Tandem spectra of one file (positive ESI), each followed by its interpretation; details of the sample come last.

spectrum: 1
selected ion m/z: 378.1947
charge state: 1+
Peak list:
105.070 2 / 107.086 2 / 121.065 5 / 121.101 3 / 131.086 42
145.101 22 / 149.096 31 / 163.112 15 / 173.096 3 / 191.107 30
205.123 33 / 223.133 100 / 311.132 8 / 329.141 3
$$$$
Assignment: Likely formula C17H28O6S ([M+NH4]+, ion C17H32NO6S+). Estimated probability 0.72. Observed at 9.4 min.
Peak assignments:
  311.132 = C16H23O4S+ loss of CH9NO2
  223.133 = C13H19O3+ loss of C4H13NO3S
  205.123 = C13H17O2+ loss of C4H15NO4S
  191.107 = C12H15O2+ loss of C5H17NO4S
  163.112 = C11H15O+
  149.096 = C10H13O+
  145.101 = C11H13+
  131.086 = C10H11+
  121.065 = C8H9O+

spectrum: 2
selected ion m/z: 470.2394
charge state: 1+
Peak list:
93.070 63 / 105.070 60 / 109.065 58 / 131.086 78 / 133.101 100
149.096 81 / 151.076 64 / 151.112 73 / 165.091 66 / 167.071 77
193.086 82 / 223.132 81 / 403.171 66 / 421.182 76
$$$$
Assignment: The ion is C23H36NO9+. A better scan would help confirm this. Estimated probability 0.94. Observed at 9.3 min.
Peak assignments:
  193.086 = C11H13O3+
  167.071 = C9H11O3+
  165.091 = C10H13O2+
  151.112 = C10H15O+
  151.076 = C9H11O2+
  149.096 = C10H13O+
  133.101 = C10H13+
  131.086 = C10H11+
  109.065 = C7H9O+
  105.070 = C8H9+
  93.070 = C7H9+

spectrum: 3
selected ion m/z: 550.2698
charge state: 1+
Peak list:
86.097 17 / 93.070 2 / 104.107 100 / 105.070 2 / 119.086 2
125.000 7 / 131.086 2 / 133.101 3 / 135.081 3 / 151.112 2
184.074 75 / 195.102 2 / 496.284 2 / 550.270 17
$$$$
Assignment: Small ions: 104.107 C5H14NO+, 86.097 C5H12N+. Observed at 9.5 min.

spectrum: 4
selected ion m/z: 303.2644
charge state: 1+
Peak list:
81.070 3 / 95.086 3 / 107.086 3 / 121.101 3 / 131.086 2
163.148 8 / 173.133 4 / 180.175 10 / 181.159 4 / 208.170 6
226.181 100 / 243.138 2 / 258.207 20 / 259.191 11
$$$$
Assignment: Best ion formula, uncertain: C16H35N2O3+. Estimated probability 0.60. Observed at 9.0 min.
Peak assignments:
  258.207 = C14H28NO3+ loss of C2H7N
  226.181 = C13H24NO2+ loss of C3H11NO
  208.170 = C13H22NO+ loss of C3H13NO2
  163.148 = C12H19+ loss of C4H16N2O3

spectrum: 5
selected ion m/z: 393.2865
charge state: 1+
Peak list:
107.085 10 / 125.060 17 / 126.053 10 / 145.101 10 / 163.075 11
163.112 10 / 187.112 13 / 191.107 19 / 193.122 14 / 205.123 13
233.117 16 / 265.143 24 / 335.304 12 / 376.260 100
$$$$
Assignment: Best ion formula, uncertain: C21H37N4O3+. This spectrum alone may not be enough to confirm it. Estimated probability 0.68. Observed at 9.4 min.
Chance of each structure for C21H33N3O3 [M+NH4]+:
  CC(C)(C)C(=O)Nc1cc(NC(=O)C(C)(C)C)cc(NC(=O)C(C)(C)C)c1 (0.41)
  N-[3,5-bis(2-methylbutanoylamino)phenyl]-2-methylbutanamide, CCC(C)C(=O)Nc1cc(NC(=O)C(C)CC)cc(NC(=O)C(C)CC)c1 (0.03)
  other (0.56)
Peak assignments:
  376.260 = C21H34N3O3+ loss of NH3
  265.143 = C13H19N3O3+•
  233.117 = C14H17O3+ loss of C7H20N4
  205.123 = C13H17O2+ loss of C8H20N4O
  193.122 = C12H17O2+
  191.107 = C12H15O2+
  187.112 = C13H15O+
  163.112 = C11H15O+
  163.075 = C10H11O2+
  145.101 = C11H13+
  125.060 = C7H9O2+
  107.085 = C8H11+

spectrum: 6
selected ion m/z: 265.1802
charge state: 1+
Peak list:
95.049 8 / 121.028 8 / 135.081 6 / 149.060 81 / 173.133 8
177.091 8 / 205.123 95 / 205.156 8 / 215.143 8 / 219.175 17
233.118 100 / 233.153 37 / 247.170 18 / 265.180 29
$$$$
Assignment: Likely formula C16H24O3 ([M+H]+, ion C16H25O3+). Estimated probability 0.84. Observed at 9.6 min.
Peak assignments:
  265.180 = precursor
  247.170 = C16H23O2+ loss of H2O
  233.153 = C15H21O2+ loss of CH4O
  219.175 = C15H23O+ loss of CH2O2
  215.143 = C15H19O+ loss of CH6O2
  205.123 = C13H17O2+ loss of C3H8O
  177.091 = C11H13O2+ loss of C5H12O
  173.133 = C13H17+ loss of C3H8O3
  149.060 = C9H9O2+ loss of C7H16O
  135.081 = C9H11O+ loss of C7H14O2
  121.028 = C7H5O2+ loss of C9H20O
  95.049 = C6H7O+ loss of C10H18O2

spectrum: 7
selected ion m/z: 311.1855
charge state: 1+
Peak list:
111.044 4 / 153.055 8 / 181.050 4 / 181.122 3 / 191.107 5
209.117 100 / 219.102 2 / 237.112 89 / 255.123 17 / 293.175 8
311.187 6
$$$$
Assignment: Likely formula C17H26O5 ([M+H]+, ion C17H27O5+). Estimated probability 0.83. Observed at 9.1 min.
Peak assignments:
  311.187 = precursor
  293.175 = C17H25O4+ loss of H2O
  255.123 = C13H19O5+ loss of C4H8
  237.112 = C13H17O4+ loss of C4H10O
  209.117 = C12H17O3+ loss of C5H10O2
  191.107 = C12H15O2+ loss of C5H12O3
  181.050 = C9H9O4+ loss of C8H18O
  153.055 = C8H9O3+ loss of C9H18O2
  111.044 = C6H7O2+

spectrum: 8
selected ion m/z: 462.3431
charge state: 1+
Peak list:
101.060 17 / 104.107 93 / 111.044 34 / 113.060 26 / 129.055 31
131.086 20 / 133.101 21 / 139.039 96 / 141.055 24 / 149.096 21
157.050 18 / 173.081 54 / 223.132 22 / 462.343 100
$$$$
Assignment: [M+H]+ of C24H47NO7; a weak lead is LDGCC 14:0, CCCCCCCCCCCCCC(=O)OCC(O)COC(OCC[N+](C)(C)C)C(=O)[O-] or something close to it. A better scan would help confirm this. Estimated probability 0.61. Observed at 9.6 min.
Chance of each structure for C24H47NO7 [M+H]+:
  LDGCC 14:0, CCCCCCCCCCCCCC(=O)OCC(O)COC(OCC[N+](C)(C)C)C(=O)[O-] (0.32)
  other (0.68)
Peak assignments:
  462.343 = precursor
  223.132 = C13H19O3+
  173.081 = C8H13O4+
  157.050 = C7H9O4+
  149.096 = C10H13O+
  141.055 = C7H9O3+
  139.039 = C7H7O3+
  133.101 = C10H13+
  131.086 = C10H11+
  129.055 = C6H9O3+
  113.060 = C6H9O2+
  111.044 = C6H7O2+
  104.107 = C5H14NO+
  101.060 = C5H9O2+

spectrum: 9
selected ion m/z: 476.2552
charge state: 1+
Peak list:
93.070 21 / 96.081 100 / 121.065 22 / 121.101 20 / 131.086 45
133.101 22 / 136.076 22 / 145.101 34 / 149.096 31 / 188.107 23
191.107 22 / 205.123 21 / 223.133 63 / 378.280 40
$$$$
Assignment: Formula candidates: C28H34N3O4+, score 0.51. The first would be C28H33N3O4 as [M+H]+. Under C28H34N3O4+: main product ions: 223.133 C13H19O3+, 205.123 C13H17O2+, 191.107 C12H15O2+, 188.107 C12H14NO+, 149.096 C10H13O+, 145.101 C11H13+, 136.076 C8H10NO+, 133.101 C10H13+, 131.086 C10H11+, 121.101 C9H13+, 121.065 C8H9O+, 96.081 C6H10N+, 93.070 C7H9+. Observed at 9.3 min.

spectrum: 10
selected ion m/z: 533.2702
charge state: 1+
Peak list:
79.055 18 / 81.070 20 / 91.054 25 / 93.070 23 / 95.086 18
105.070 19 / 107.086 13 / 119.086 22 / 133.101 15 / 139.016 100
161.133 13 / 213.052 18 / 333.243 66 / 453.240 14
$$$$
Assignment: Formula candidates: C26H46O7PS+, score 0.11. Small ions: 161.133 C12H17+, 133.101 C10H13+, 119.086 C9H11+, 107.086 C8H11+, 105.070 C8H9+, 95.086 C7H11+, 93.070 C7H9+, 91.054 C7H7+, 81.070 C6H9+, 79.055 C6H7+. Observed at 9.3 min.

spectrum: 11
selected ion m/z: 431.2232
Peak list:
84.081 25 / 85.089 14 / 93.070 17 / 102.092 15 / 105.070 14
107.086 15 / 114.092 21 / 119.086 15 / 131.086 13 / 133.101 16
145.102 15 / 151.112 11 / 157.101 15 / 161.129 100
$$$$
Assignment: Small ions: 161.129 C7H17N2O2+, 157.101 C12H13+, 151.112 C10H15O+, 145.102 C11H13+, 133.101 C10H13+, 131.086 C10H11+, 119.086 C9H11+, 114.092 C6H12NO+, 107.086 C8H11+, 105.070 C8H9+, 102.092 C5H12NO+, 93.070 C7H9+, 84.081 C5H10N+. Observed at 8.8 min.

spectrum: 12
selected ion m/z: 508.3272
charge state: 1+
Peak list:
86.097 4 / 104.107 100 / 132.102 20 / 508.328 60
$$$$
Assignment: Likely CCC=CCC=CCC=CCC=CCC=CCC(=O)OCC(O)COC(OCC[N+](C)(C)C)C(=O)[O-] or a close isomer (C28H45NO7, [M+H]+). Estimated probability 0.71. Observed at 9.2 min.
Chance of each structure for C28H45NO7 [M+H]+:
  CCC=CCC=CCC=CCC=CCC=CCC(=O)OCC(O)COC(OCC[N+](C)(C)C)C(=O)[O-] (0.71)
  other (0.29)
Peak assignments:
  508.328 = precursor
  132.102 = C6H14NO2+
  104.107 = C5H14NO+
  86.097 = C5H12N+

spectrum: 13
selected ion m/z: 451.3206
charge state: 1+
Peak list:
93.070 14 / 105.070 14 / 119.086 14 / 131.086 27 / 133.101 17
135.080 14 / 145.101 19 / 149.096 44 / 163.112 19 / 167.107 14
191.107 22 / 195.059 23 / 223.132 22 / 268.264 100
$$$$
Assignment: Best ion formula, uncertain: C22H47N2O5S+. Another ion of the same compound would help confirm this. Estimated probability 0.59. Observed at 9.4 min.
Peak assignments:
  268.264 = C17H34NO+ loss of C5H13NO4S
  195.059 = C9H11N2OS+
  191.107 = C12H15O2+
  167.107 = C10H15O2+
  163.112 = C11H15O+
  149.096 = C10H13O+
  145.101 = C11H13+
  135.080 = C9H11O+
  133.101 = C10H13+
  131.086 = C10H11+
  119.086 = C9H11+
  105.070 = C8H9+
  93.070 = C7H9+

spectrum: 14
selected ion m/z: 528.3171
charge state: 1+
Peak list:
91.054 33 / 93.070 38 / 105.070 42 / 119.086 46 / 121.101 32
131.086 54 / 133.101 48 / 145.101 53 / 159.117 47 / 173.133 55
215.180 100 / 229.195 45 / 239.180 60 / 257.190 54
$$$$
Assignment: Best ion formula, uncertain: C27H46NO9+. Estimated probability 0.60. Observed at 9.6 min.
Peak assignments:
  257.190 = C18H25O+
  239.180 = C18H23+
  229.195 = C17H25+
  215.180 = C16H23+
  173.133 = C13H17+
  159.117 = C12H15+
  145.101 = C11H13+
  133.101 = C10H13+
  131.086 = C10H11+
  121.101 = C9H13+
  119.086 = C9H11+
  105.070 = C8H9+
  93.070 = C7H9+
  91.054 = C7H7+

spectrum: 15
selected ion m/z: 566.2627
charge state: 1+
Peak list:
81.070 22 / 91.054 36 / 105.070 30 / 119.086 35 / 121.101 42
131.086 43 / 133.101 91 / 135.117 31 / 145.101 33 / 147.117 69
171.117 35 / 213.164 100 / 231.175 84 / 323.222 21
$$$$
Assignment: A weak lead: SQMG 16:4, C25H40O11S, [M+NH4]+. Estimated probability 0.56. Observed at 8.9 min.
Peak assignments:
  323.222 = C19H31O4+
  231.175 = C16H23O+
  213.164 = C16H21+
  171.117 = C13H15+
  147.117 = C11H15+
  145.101 = C11H13+
  135.117 = C10H15+
  133.101 = C10H13+
  131.086 = C10H11+
  121.101 = C9H13+
  119.086 = C9H11+
  105.070 = C8H9+
  91.054 = C7H7+
  81.070 = C6H9+

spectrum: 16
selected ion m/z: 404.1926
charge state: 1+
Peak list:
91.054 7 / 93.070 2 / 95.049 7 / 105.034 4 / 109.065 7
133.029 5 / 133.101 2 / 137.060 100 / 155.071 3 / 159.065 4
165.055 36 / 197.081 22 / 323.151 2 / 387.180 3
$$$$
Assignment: Best ion formula, uncertain: C18H30NO9+. Estimated probability 0.56. Observed at 8.7 min.
Peak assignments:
  197.081 = C10H13O4+
  165.055 = C9H9O3+
  159.065 = C7H11O4+
  137.060 = C8H9O2+
  133.029 = C8H5O2+
  109.065 = C7H9O+
  105.034 = C7H5O+
  95.049 = C6H7O+
  91.054 = C7H7+

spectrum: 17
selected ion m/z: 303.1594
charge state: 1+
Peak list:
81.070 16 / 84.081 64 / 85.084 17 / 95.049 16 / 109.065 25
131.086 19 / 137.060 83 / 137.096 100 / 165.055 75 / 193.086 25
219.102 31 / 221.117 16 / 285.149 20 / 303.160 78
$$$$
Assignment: Neutral losses: H2O to 285.149. Small ions: 137.096 C9H13O+, 137.060 C8H9O2+, 131.086 C10H11+, 109.065 C7H9O+, 95.049 C6H7O+, 84.081 C5H10N+, 81.070 C6H9+. Observed at 9.1 min.

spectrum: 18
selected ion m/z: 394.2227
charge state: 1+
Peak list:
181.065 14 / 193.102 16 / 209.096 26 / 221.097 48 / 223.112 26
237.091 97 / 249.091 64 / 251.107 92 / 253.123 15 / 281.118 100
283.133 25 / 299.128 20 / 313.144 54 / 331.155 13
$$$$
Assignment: Likely formula C21H28O6 ([M+NH4]+, ion C21H32NO6+). Some main peaks are unassigned, so the spectrum may be mixed. Observed at 9.2 min.

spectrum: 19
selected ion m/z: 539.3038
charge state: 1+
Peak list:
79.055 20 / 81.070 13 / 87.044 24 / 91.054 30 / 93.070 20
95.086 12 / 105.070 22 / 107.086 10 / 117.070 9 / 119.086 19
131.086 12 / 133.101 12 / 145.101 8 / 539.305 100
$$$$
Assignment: Formula candidates: C29H47O7S+, score 0.70. The first would be C29H46O7S as [M+H]+. Under C29H47O7S+: main product ions: 145.101 C11H13+, 133.101 C10H13+, 131.086 C10H11+, 119.086 C9H11+, 117.070 C9H9+, 107.086 C8H11+, 105.070 C8H9+, 95.086 C7H11+, 93.070 C7H9+, 91.054 C7H7+, 87.044 C4H7O2+, 81.070 C6H9+, 79.055 C6H7+. Observed at 9.5 min.

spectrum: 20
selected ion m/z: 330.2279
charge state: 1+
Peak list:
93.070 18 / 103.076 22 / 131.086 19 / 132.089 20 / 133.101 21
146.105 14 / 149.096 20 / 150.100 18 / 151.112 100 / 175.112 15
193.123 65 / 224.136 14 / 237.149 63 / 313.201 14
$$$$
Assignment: [M+NH4]+ of C17H28O5; a weak lead is CCC=CCC1C(=O)CCC1CC(=O)OCCOCCOC or something close to it. Estimated probability 0.52. Observed at 8.9 min.
Chance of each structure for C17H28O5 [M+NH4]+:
  CCC=CCC1C(=O)CCC1CC(=O)OCCOCCOC (0.37)
  other (0.63)
Peak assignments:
  313.201 = C17H29O5+ loss of NH3
  237.149 = C14H21O3+ loss of C3H11NO2
  175.112 = C12H15O+ loss of C5H17NO4
  151.112 = C10H15O+ loss of C7H17NO4
  149.096 = C10H13O+ loss of C7H19NO4
  133.101 = C10H13+ loss of C7H19NO5
  131.086 = C10H11+ loss of C7H21NO5
  103.076 = C5H11O2+
  93.070 = C7H9+

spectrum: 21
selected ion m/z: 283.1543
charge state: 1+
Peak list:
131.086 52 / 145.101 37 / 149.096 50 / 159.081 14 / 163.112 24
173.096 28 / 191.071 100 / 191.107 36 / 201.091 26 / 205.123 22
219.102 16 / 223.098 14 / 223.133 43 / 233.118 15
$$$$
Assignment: Likely formula C15H22O5 ([M+H]+, ion C15H23O5+). Estimated probability 0.96. Observed at 8.8 min.
Peak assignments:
  233.118 = C14H17O3+ loss of CH6O2
  223.133 = C13H19O3+ loss of C2H4O2
  223.098 = C12H15O4+ loss of C3H8O
  219.102 = C13H15O3+ loss of C2H8O2
  205.123 = C13H17O2+ loss of C2H6O3
  201.091 = C13H13O2+ loss of C2H10O3
  191.107 = C12H15O2+ loss of C3H8O3
  173.096 = C12H13O+ loss of C3H10O4
  163.112 = C11H15O+ loss of C4H8O4
  149.096 = C10H13O+ loss of C5H10O4
  145.101 = C11H13+ loss of C4H10O5
  131.086 = C10H11+ loss of C5H12O5

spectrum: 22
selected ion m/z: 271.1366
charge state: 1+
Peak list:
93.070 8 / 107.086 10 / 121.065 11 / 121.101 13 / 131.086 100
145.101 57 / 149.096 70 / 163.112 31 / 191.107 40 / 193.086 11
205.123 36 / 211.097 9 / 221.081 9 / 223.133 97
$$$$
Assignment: Best ion formula, uncertain: C14H23O3S+. Estimated probability 0.75. Observed at 9.2 min.
Peak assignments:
  223.133 = C13H19O3+ loss of CH4S
  205.123 = C13H17O2+ loss of CH6OS
  193.086 = C11H13O3+ loss of C3H10S
  191.107 = C12H15O2+ loss of C2H8OS
  163.112 = C11H15O+ loss of C3H8O2S
  149.096 = C10H13O+ loss of C4H10O2S
  145.101 = C11H13+ loss of C3H10O3S
  131.086 = C10H11+ loss of C4H12O3S
  121.101 = C9H13+ loss of C5H10O3S
  121.065 = C8H9O+ loss of C6H14O2S
  107.086 = C8H11+ loss of C6H12O3S
  93.070 = C7H9+ loss of C7H14O3S

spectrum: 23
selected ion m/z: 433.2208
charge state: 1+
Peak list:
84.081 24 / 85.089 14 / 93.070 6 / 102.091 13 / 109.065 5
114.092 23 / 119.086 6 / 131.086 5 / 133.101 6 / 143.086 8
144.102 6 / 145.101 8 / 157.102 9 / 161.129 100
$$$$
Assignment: Formula candidates: C20H29N6O5+, score 0.13. Small ions: 161.129 C7H17N2O2+, 157.102 C12H13+, 145.101 C11H13+, 144.102 C7H14NO2+, 143.086 C11H11+, 133.101 C10H13+, 131.086 C10H11+, 119.086 C9H11+, 114.092 C6H12NO+, 109.065 C7H9O+, 102.091 C5H12NO+, 93.070 C7H9+, 84.081 C5H10N+. Observed at 8.7 min.

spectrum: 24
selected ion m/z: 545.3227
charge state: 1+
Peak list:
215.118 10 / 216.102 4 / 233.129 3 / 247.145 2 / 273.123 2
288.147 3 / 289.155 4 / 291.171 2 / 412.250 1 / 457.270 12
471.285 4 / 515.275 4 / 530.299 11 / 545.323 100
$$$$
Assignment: Best ion formula, uncertain: C30H45N2O7+. Estimated probability 0.72. Observed at 9.0 min.
Peak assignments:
  545.323 = precursor
  530.299 = C29H42N2O7+•
  515.275 = C28H39N2O7+ loss of C2H6
  471.285 = C27H39N2O5+ loss of C3H6O2
  457.270 = C26H37N2O5+ loss of C4H8O2
  291.171 = C16H23N2O3+
  289.155 = C16H21N2O3+
  288.147 = C16H20N2O3+•
  273.123 = C15H17N2O3+
  247.145 = C14H19N2O2+
  233.129 = C13H17N2O2+
  216.102 = C13H14NO2+
  215.118 = C13H15N2O+

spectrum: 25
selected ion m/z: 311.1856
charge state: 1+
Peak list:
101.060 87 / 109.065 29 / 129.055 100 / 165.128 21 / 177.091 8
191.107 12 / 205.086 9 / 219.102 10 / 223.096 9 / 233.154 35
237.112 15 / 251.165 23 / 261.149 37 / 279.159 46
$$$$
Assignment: Likely formula C17H26O5 ([M+H]+, ion C17H27O5+). Estimated probability 0.81. Observed at 8.8 min.
Peak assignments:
  279.159 = C16H23O4+ loss of CH4O
  261.149 = C16H21O3+ loss of CH6O2
  251.165 = C15H23O3+ loss of C2H4O2
  237.112 = C13H17O4+ loss of C4H10O
  233.154 = C15H21O2+ loss of C2H6O3
  223.096 = C12H15O4+ loss of C5H12O
  191.107 = C12H15O2+ loss of C5H12O3
  177.091 = C11H13O2+ loss of C6H14O3
  165.128 = C11H17O+ loss of C6H10O4
  129.055 = C6H9O3+ loss of C11H18O2
  109.065 = C7H9O+
  101.060 = C5H9O2+

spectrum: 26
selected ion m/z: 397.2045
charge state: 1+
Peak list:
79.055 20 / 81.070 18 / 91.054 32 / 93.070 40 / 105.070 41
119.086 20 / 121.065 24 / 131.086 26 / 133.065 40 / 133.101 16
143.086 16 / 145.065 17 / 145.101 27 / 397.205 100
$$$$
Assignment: Formula candidates: C21H33O5S+, score 0.54; C24H30ClN2O+, score 0.17. Under C21H33O5S+: main product ions: 145.101 C11H13+, 145.065 C10H9O+, 143.086 C11H11+, 133.101 C10H13+, 133.065 C9H9O+, 131.086 C10H11+, 121.065 C8H9O+, 119.086 C9H11+, 105.070 C8H9+, 93.070 C7H9+, 91.054 C7H7+, 81.070 C6H9+, 79.055 C6H7+. Observed at 8.9 min.

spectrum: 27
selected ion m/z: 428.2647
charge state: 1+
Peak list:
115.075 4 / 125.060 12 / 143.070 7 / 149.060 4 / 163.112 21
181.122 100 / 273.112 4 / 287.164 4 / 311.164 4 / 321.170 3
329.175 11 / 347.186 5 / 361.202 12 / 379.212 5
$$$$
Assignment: Likely formula C22H34O7 ([M+NH4]+, ion C22H38NO7+). Estimated probability 0.88. Observed at 9.2 min.
Peak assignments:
  379.212 = C21H31O6+ loss of CH7NO
  361.202 = C21H29O5+ loss of CH9NO2
  347.186 = C20H27O5+ loss of C2H11NO2
  329.175 = C20H25O4+ loss of C2H13NO3
  311.164 = C20H23O3+ loss of C2H15NO4
  181.122 = C11H17O2+
  163.112 = C11H15O+
  143.070 = C7H11O3+
  125.060 = C7H9O2+
  115.075 = C6H11O2+

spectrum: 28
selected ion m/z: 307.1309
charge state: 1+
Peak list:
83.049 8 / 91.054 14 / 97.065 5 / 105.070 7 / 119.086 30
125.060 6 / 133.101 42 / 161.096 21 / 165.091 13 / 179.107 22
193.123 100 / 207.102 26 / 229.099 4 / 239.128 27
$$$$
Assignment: Best ion formula, uncertain: C14H24ClO5+. Another ion of the same compound would help confirm this. Estimated probability 0.88. Observed at 9.3 min.
Peak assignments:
  239.128 = C13H19O4+ loss of CH5ClO
  229.099 = C12H18ClO2+ loss of C2H6O3
  207.102 = C12H15O3+ loss of C2H9ClO2
  193.123 = C12H17O2+ loss of C2H7ClO3
  179.107 = C11H15O2+ loss of C3H9ClO3
  165.091 = C10H13O2+ loss of C4H11ClO3
  161.096 = C11H13O+ loss of C3H11ClO4
  133.101 = C10H13+ loss of C4H11ClO5
  125.060 = C7H9O2+ loss of C7H15ClO3
  119.086 = C9H11+ loss of C5H13ClO5
  105.070 = C8H9+
  97.065 = C6H9O+
  91.054 = C7H7+
  83.049 = C5H7O+

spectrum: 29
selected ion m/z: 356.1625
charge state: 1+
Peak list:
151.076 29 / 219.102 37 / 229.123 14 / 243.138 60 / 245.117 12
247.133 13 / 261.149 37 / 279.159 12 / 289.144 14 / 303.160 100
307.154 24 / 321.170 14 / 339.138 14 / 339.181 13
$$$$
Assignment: Probably not a sample metabolite as such: calcium adduct ion, CaC15H28N2O5+. Estimated probability 0.64. Observed at 8.7 min.

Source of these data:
Source given for the study: Ocean Environmental Samples
MS platform: Q Exactive
Sample: setting: ocean, CCE P2107 cruise; method: Q Exactive
Dataset: 220420 CCEP2107JA EnvMetabOrbi
Keywords: Ocean
